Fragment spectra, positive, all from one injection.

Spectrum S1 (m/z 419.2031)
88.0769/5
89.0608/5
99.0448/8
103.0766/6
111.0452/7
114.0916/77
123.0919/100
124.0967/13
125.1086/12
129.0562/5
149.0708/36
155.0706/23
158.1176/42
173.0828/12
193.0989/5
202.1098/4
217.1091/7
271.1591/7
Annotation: Composition C18H36KO8+; not identified further. This ion alone may not settle the call. RT = 196 s

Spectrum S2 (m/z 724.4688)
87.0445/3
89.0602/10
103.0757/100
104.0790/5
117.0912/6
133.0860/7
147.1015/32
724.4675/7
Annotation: Tentatively COCCOCCOCCOCCOCCOCCOCCOCCOCCOCCOCCOCCOCCOCCOCCOC (C32H66O16, [M+NH4]+). Class: Organooxygen compounds. RT = 202 s.
Possible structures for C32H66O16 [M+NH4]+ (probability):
67% COCCOCCOCCOCCOCCOCCOCCOCCOCCOCCOCCOCCOCCOCCOCCOC
33% something else
Fragment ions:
89.0602 = C4H9O2+
103.0757 = C5H11O2+
117.0912 = C6H13O2+
133.0860 = C6H13O3+
147.1015 = C7H15O3+
724.4675 = precursor

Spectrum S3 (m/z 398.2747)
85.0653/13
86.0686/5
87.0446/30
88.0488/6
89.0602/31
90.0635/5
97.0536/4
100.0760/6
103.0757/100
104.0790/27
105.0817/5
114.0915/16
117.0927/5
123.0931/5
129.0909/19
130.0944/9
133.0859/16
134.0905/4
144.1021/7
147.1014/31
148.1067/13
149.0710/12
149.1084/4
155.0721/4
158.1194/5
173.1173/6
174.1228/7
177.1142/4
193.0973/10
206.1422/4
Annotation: Tentatively C=CCOCCOCCOCCOCCOCCOCCOCCOC (C18H36O8, [M+NH4]+). Class: Organooxygen compounds. RT = 199 s.
Possible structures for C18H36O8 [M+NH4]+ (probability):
66% C=CCOCCOCCOCCOCCOCCOCCOCCOC
34% something else
Fragment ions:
85.0653 = C5H9O+
87.0446 = C4H7O2+
89.0602 = C4H9O2+
103.0757 = C5H11O2+
117.0927 = C6H13O2+
129.0909 = C7H13O2+
133.0859 = C6H13O3+
147.1014 = C7H15O3+
158.1194 = C8H16NO2+
173.1173 = C9H17O3+

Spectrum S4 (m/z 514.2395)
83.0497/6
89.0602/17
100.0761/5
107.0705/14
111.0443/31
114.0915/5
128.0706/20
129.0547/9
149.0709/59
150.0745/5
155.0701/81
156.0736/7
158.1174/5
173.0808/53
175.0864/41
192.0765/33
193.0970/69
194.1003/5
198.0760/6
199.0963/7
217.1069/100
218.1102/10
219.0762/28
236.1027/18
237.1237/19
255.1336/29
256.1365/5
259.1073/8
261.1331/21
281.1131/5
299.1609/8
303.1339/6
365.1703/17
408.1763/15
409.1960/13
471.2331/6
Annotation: Ion C23H36N3O10+, likely [M+H]+ of C23H35N3O10; structure open. RT = 197 s.
Fragment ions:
83.0497 = C5H7O+
89.0602 = C4H9O2+
100.0761 = C5H10NO+
107.0705 = C4H11O3+
111.0443 = C6H7O2+
114.0915 = C6H12NO+
128.0706 = C6H10NO2+
129.0547 = C6H9O3+
149.0709 = C8H9N2O+
158.1174 = C8H16NO2+
175.0864 = C10H11N2O+
192.0765 = C9H10N3O2+
193.0970 = C10H13N2O2+
198.0760 = C9H12NO4+
199.0963 = C10H15O4+
217.1069 = C10H17O5+
219.0762 = C11H11N2O3+
236.1027 = C11H14N3O3+
237.1237 = C12H17N2O3+
255.1336 = C12H19N2O4+
259.1073 = C14H15N2O3+
261.1331 = C12H21O6+
281.1131 = C13H17N2O5+
299.1609 = C14H23N2O5+
303.1339 = C16H19N2O4+
365.1703 = C18H25N2O6+ (C5H11NO4 lost)
408.1763 = C19H26N3O7+ (C4H10O3 lost)
409.1960 = C20H29N2O7+ (C3H7NO3 lost)
471.2331 = C22H35N2O9+ (HNCO lost)

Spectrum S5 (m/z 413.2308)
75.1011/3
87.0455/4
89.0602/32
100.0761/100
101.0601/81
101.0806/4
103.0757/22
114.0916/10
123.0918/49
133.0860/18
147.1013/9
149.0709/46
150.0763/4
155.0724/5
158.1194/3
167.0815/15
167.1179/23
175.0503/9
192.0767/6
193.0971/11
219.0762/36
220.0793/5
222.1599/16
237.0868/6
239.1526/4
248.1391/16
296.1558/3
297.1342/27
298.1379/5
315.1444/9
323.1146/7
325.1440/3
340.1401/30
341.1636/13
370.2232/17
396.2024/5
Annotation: Ion formula probably C21H29N6O3+. RT = 198 s.
Fragment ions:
100.0761 = C5H10NO+
101.0601 = C5H9O2+
103.0757 = C5H11O2+
114.0916 = C6H12NO+
123.0918 = C7H11N2+
147.1013 = C7H15O3+
149.0709 = C8H9N2O+
167.0815 = C8H11N2O2+
167.1179 = C9H15N2O+
175.0503 = C9H7N2O2+
192.0767 = C9H10N3O2+
193.0971 = C10H13N2O2+
219.0762 = C11H11N2O3+ (C10H18N4 lost)
222.1599 = C12H20N3O+ (C9H9N3O2 lost)
248.1391 = C13H18N3O2+ (C8H11N3O lost)
297.1342 = C16H17N4O2+ (C5H12N2O lost)
315.1444 = C16H19N4O3+ (C5H10N2 lost)
340.1401 = C17H18N5O3+ (C4H11N lost)
341.1636 = C18H21N4O3+ (C3H8N2 lost)
370.2232 = C20H28N5O2+ (HNCO lost)
396.2024 = C21H26N5O3+ (NH3 lost)

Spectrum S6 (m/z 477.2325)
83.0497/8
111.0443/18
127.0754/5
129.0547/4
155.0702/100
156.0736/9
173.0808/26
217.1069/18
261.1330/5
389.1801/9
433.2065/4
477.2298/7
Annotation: Ion C22H37O11+, likely [M+H]+ of C22H36O11; structure open. RT = 203 s.
Possible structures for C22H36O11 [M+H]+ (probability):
20% O=C1CCCCC(=O)OCCOCCOC(=O)CCCCC(=O)OCCOCCOCCO1 (in silico)
80% something else
Fragment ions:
83.0497 = C5H7O+
111.0443 = C6H7O2+
127.0754 = C7H11O2+
217.1069 = C10H17O5+
261.1330 = C12H21O6+
389.1801 = C18H29O9+ (C4H8O2 lost)
477.2298 = precursor

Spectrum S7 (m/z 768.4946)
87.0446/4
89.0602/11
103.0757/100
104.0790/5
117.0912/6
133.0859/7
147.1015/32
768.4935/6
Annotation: Tentatively COCCOCCOCCOCCOCCOCCOCCOCCOCCOCCOCCOCCOCCOCCOCCOCCOC (C34H70O17, [M+NH4]+). Class: Organooxygen compounds. RT = 203 s.
Possible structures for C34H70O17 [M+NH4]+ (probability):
64% COCCOCCOCCOCCOCCOCCOCCOCCOCCOCCOCCOCCOCCOCCOCCOCCOC
36% something else
Fragment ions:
89.0602 = C4H9O2+
103.0757 = C5H11O2+
117.0912 = C6H13O2+
133.0859 = C6H13O3+
147.1015 = C7H15O3+
768.4935 = precursor

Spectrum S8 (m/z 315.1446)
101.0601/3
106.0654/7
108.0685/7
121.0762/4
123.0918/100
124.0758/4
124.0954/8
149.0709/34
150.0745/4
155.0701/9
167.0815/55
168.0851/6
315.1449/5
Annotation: Ion formula probably C15H23O7+. This ion alone may not settle the call. Much of the strong signal is not assigned to this ion. RT = 202 s

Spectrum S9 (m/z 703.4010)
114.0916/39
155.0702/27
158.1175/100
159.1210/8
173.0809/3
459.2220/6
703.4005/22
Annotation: Ion formula probably C30H64NaO16+. This ion alone may not settle the call. Much of the strong signal is not assigned to this ion. RT = 195 s

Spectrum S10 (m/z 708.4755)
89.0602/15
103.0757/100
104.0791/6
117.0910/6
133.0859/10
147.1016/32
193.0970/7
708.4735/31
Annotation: Ion formula probably C32H70NO15+. RT = 198 s.
Possible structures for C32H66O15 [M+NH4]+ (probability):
5% COCCOCCOCCOCCOCCOCCOCCOCCOCCOCCOCCOCCOCCOCCOC(C)C (in silico)
4% COCCOCCOCCOCCOCC(C)(COCCOCCOCCOCCOC)COCCOCCOCCOCCOC
4% CCCOCCOCCOCCOCCOCCOCCOCCOCCOCCOCCOCCOCCOCCOCCOC (in silico)
87% something else
Fragment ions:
89.0602 = C4H9O2+
103.0757 = C5H11O2+
117.0910 = C6H13O2+
133.0859 = C6H13O3+
147.1016 = C7H15O3+
708.4735 = precursor

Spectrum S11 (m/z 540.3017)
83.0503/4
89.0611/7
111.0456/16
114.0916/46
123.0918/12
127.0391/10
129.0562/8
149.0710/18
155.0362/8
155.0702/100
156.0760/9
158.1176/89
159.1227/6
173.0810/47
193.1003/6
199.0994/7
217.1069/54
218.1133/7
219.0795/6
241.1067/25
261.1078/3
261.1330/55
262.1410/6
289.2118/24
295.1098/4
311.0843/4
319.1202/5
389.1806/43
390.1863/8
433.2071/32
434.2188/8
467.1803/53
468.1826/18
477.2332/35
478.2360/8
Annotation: Ion formula probably C24H46NO12+. RT = 204 s.
Fragment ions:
83.0503 = C5H7O+
89.0611 = C4H9O2+
111.0456 = C6H7O2+
127.0391 = C6H7O3+
129.0562 = C6H9O3+
158.1176 = C8H16NO2+
193.1003 = C15H13+
217.1069 = C10H17O5+
219.0795 = C16H11O+
241.1067 = C12H17O5+
261.1330 = C12H21O6+
477.2332 = C22H37O11+ (C2H9NO lost)

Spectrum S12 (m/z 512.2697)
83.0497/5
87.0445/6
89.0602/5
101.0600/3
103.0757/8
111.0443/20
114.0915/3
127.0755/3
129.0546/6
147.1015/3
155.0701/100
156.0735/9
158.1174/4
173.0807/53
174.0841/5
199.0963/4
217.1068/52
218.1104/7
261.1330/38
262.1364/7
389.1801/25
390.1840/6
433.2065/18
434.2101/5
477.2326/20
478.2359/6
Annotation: Ion formula probably C22H42NO12+. RT = 203 s.
Possible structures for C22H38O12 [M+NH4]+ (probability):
15% O=C(CCCCC(=O)OCCOC(=O)CCCCC(=O)OCCOCCO)OCCOCCO (in silico)
85% something else
Fragment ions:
83.0497 = C5H7O+
87.0445 = C4H7O2+
89.0602 = C4H9O2+
103.0757 = C5H11O2+
111.0443 = C6H7O2+
129.0546 = C6H9O3+
199.0963 = C10H15O4+
217.1068 = C10H17O5+
261.1330 = C12H21O6+
433.2065 = C20H33O10+ (C2H9NO2 lost)
477.2326 = C22H37O11+ (H2O + NH3 lost)

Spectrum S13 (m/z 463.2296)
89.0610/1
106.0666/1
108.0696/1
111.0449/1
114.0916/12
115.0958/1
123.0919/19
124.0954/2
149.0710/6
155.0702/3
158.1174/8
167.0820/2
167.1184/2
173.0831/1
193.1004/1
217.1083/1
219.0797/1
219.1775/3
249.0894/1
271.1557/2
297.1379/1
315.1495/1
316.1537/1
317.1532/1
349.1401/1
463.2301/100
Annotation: Composition C20H40KO9+; not identified further. This ion alone may not settle the call. RT = 202 s

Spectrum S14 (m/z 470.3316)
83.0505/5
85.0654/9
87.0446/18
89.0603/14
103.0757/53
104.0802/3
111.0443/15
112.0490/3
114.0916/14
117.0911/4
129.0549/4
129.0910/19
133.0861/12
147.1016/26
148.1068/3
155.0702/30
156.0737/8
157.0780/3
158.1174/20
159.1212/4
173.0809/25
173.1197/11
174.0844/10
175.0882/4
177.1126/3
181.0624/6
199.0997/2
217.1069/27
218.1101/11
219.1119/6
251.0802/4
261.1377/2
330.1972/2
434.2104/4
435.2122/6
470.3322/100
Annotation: By mass alone: 89.0603 C4H9O2+, 87.0446 C4H7O2+, 83.0505 C5H7O+. No formula scored well. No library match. RT = 201 s

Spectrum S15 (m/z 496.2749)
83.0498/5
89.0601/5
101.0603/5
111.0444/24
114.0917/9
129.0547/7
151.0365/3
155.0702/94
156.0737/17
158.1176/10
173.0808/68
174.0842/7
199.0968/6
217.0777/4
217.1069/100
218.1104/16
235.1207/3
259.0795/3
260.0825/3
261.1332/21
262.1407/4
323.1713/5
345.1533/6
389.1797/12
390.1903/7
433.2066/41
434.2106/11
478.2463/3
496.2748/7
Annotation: Ion C22H42NO11+, likely [M+NH4]+ of C22H38O11; structure open. RT = 201 s.
Fragment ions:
83.0498 = C5H7O+
89.0601 = C4H9O2+
101.0603 = C5H9O2+
111.0444 = C6H7O2+
129.0547 = C6H9O3+
158.1176 = C8H16NO2+
199.0968 = C10H15O4+
217.1069 = C10H17O5+
261.1332 = C12H21O6+
323.1713 = C14H27O8+ (C8H15NO3 lost)
433.2066 = C20H33O10+ (C2H9NO lost)
496.2748 = precursor

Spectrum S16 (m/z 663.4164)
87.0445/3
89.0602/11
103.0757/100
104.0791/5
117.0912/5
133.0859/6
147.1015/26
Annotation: Tentatively COCCOCCOCCOCCOCCOCCOCCOCCOCCOCCOCCOCCOCCOCCOC (C30H62O15, [M+H]+). Class: Organooxygen compounds. RT = 196 s.
Possible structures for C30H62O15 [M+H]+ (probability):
61% COCCOCCOCCOCCOCCOCCOCCOCCOCCOCCOCCOCCOCCOCCOC
39% something else
Fragment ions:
89.0602 = C4H9O2+
103.0757 = C5H11O2+
117.0912 = C6H13O2+
133.0859 = C6H13O3+
147.1015 = C7H15O3+

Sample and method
Species: Homo sapiens
Mass spectrometer: Q Exactive
Study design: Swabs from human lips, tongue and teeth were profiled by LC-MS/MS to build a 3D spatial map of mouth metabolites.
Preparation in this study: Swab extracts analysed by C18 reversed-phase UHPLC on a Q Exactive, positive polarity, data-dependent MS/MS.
Method: C18 RP-UHPLC, Q Exactive, positive mode
Material: mouth swab
Dataset: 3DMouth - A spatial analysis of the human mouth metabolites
